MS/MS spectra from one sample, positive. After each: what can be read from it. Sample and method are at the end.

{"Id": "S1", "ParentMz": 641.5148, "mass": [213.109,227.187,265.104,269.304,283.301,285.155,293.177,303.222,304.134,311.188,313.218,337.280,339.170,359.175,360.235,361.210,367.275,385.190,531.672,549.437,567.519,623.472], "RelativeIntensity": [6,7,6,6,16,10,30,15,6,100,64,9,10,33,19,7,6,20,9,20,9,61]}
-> Ion formula probably C39H70NaO5+. Elutes at 13.9 min.
Fragment ions: 213.109 C9H18NaO4+; 283.301 C19H39O+; 293.177 C17H25O4+; 311.188 C17H27O5+; 313.218 C21H29O2+; 567.519 C39H67O2+ (loss of H3NaO3)

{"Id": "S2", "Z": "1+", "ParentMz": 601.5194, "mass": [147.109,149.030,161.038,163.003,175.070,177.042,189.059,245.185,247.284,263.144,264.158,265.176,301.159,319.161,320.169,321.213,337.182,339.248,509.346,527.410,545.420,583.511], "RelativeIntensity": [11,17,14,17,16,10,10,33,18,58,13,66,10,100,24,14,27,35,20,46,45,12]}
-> Ion formula probably C39H69O4+. Much of the strong signal is not assigned to this ion. Elutes at 14.3 min.

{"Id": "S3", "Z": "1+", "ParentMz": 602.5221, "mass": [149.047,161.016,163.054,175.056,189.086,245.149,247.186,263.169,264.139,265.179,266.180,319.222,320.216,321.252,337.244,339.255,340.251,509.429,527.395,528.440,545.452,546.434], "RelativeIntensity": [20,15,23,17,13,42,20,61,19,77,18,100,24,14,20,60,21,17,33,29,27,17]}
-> Ion formula probably C39H69O4+. The selected precursor is its M+1 isotope peak. Elutes at 14.7 min.

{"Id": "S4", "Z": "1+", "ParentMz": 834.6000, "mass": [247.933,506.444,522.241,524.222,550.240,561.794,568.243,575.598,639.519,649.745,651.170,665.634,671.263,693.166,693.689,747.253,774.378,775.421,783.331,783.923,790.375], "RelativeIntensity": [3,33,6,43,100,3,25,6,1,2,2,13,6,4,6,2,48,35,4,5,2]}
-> Ion formula probably C46H86NNaO8P+. Another ion of the same compound would help confirm this. Much of the strong signal is not assigned to this ion. Elutes at 14.9 min.

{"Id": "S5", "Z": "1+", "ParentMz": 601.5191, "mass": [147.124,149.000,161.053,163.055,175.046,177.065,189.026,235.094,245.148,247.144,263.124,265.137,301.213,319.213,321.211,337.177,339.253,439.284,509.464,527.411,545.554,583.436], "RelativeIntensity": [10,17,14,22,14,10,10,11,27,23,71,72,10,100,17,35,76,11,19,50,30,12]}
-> Ion formula probably C39H69O4+. Much of the strong signal is not assigned to this ion. Elutes at 15.4 min.

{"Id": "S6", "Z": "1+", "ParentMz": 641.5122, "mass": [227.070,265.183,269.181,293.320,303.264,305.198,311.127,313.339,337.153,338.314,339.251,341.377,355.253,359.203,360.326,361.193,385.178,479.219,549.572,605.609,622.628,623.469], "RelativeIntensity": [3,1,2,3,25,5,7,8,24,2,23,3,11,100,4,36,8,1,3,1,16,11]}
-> Ion formula probably C41H69O5+. Another ion of the same compound would help confirm this. Much of the strong signal is not assigned to this ion. Elutes at 15.5 min.

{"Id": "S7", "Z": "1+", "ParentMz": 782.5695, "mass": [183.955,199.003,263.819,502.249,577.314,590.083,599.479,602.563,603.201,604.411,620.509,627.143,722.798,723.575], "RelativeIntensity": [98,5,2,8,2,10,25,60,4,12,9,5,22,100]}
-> Ion formula probably C44H81NO8P+. Elutes at 15.7 min.

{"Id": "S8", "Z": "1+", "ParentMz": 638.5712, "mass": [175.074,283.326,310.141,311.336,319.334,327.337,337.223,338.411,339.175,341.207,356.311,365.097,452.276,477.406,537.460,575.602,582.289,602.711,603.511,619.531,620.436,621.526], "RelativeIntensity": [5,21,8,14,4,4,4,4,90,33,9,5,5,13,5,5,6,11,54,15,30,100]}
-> Ion formula probably C39H76NO5+. A better scan would help confirm this. Much of the strong signal is not assigned to this ion. Elutes at 15.8 min.

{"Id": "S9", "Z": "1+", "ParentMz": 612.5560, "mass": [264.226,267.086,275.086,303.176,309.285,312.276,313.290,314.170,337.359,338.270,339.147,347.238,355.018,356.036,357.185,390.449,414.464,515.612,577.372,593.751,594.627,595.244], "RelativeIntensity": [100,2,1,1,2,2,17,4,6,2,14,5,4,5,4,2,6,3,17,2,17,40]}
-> Ion formula probably C37H74NO5+. A better scan would help confirm this. Much of the strong signal is not assigned to this ion. Elutes at 16.0 min.

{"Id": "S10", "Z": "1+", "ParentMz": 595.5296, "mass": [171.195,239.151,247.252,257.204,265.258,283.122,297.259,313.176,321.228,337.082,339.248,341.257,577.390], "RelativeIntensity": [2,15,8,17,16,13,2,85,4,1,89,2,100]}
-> Ion formula probably C37H71O5+. Much of the strong signal is not assigned to this ion. Elutes at 16.1 min.

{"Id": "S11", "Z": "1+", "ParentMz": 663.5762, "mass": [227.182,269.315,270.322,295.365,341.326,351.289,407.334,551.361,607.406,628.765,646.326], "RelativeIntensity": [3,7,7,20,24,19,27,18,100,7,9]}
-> Ion formula probably C41H76NO5+. The selected precursor is its M+1 isotope peak. Elutes at 16.1 min.

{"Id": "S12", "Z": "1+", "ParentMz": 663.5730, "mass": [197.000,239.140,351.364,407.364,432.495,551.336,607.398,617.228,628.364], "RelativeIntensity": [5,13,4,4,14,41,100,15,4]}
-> Ion formula probably C41H76NO5+. The selected precursor is its M+1 isotope peak. Elutes at 16.2 min.

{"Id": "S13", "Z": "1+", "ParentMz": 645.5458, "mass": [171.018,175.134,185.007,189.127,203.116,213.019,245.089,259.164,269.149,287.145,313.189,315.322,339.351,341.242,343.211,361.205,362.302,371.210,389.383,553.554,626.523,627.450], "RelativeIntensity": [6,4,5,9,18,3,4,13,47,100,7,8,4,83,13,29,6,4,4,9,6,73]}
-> Ion formula probably C41H73O5+. Another ion of the same compound would help confirm this. Much of the strong signal is not assigned to this ion. Elutes at 16.3 min.

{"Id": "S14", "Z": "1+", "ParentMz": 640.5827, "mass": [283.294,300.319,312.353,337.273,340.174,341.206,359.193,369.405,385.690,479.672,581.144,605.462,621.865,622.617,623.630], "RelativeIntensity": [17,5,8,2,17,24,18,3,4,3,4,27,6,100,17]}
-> Ion formula probably C39H78NO5+. A better scan would help confirm this. Much of the strong signal is not assigned to this ion. Elutes at 16.4 min.

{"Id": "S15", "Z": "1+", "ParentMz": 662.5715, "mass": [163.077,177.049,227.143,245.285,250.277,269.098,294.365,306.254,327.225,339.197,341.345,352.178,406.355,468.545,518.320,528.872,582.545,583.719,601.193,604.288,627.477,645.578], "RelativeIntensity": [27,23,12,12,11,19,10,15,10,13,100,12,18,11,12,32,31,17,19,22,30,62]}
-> Ion formula probably C41H76NO5+. A better scan would help confirm this. Much of the strong signal is not assigned to this ion. Elutes at 16.4 min.

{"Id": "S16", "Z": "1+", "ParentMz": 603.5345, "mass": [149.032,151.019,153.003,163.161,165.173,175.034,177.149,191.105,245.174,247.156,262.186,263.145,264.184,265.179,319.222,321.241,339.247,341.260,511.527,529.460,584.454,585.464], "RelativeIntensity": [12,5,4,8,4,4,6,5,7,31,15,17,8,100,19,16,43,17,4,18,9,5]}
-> Ion formula probably C39H71O4+. Elutes at 16.8 min.

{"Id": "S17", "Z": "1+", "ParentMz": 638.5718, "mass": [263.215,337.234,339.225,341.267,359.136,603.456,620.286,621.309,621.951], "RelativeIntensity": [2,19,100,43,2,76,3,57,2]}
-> Ion formula probably C39H76NO5+. A better scan would help confirm this. Much of the strong signal is not assigned to this ion. Elutes at 16.9 min.

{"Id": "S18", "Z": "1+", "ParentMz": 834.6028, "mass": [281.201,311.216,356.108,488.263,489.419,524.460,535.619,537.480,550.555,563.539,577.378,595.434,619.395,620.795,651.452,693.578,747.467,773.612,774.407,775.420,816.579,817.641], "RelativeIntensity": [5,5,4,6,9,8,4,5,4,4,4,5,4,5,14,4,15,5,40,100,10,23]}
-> Ion formula probably C46H86NNaO8P+. Another ion of the same compound would help confirm this. Much of the strong signal is not assigned to this ion. Elutes at 17.2 min.

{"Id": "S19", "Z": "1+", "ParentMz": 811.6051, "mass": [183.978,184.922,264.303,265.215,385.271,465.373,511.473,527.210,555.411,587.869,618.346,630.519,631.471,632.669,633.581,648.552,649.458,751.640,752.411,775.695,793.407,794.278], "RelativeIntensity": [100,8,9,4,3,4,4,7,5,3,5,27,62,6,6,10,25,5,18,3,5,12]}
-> A weak lead: PC 38:4, C46H84NO8P, [M+H]+. The selected precursor is its M+1 isotope peak. Elutes at 17.4 min.

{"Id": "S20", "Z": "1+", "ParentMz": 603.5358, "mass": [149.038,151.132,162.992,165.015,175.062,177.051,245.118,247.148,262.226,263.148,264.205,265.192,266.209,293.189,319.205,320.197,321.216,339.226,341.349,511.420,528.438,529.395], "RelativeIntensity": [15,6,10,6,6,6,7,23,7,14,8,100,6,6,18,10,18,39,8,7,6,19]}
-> Ion formula probably C39H71O4+. Much of the strong signal is not assigned to this ion. Elutes at 17.9 min.

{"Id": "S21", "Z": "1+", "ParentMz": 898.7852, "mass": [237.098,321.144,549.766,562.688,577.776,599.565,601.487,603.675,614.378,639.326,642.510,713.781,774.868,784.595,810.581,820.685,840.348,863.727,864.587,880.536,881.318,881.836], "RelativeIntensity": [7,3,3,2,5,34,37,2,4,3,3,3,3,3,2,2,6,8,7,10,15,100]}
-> Ion formula probably C57H104NO6+. Much of the strong signal is not assigned to this ion. Elutes at 17.9 min.

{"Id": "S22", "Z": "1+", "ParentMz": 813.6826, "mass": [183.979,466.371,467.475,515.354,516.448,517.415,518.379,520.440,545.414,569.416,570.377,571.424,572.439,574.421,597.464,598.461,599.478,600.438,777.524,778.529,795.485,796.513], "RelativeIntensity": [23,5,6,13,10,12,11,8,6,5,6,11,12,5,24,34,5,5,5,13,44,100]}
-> Ion formula probably C51H90NO6+. The selected precursor is its M+1 isotope peak. Elutes at 18.4 min.

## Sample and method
Organism: Mus musculus
MS platform: LTQ-FT Thermo Scientific
Treatment: fasted, normal chow diet
Method: phospholipid positive mode LC-MS, FT-ICR
Material: hepatocyte lipid droplets
Genotype: wild type
Data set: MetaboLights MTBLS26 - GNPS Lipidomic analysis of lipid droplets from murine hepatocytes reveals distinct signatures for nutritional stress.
